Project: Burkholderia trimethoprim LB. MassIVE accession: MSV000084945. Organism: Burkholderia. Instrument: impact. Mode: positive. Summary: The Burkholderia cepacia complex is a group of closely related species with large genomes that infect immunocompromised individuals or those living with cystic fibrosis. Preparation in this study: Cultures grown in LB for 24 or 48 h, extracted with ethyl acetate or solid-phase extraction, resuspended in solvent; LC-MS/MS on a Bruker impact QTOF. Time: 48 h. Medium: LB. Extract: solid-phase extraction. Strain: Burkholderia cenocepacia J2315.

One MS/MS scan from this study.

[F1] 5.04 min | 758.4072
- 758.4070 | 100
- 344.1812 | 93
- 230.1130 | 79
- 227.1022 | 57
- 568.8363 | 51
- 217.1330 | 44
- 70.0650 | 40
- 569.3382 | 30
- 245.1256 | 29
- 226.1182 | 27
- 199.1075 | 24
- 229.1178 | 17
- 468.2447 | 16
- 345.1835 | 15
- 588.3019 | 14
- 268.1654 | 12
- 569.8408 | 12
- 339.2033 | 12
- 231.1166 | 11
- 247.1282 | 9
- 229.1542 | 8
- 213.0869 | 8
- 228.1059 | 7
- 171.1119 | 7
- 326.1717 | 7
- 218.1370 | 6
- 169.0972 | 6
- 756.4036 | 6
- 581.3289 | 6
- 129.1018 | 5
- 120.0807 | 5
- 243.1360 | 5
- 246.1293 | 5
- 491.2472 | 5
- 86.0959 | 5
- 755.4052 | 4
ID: Likely formula C37H55N7O10 ([M+H]+, ion C37H56N7O10+). A better scan would help confirm this. Estimated probability 0.74.
Peaks:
  268.1654 C13H22N3O3+
  226.1182 C10H16N3O3+
  217.1330 C13H17N2O+
  199.1075 C9H15N2O3+
  171.1119 C8H15N2O2+
  169.0972 C8H13N2O2+
  129.1018 C6H13N2O+
  120.0807 C8H10N+
  86.0959 C5H12N+
  70.0650 C4H8N+
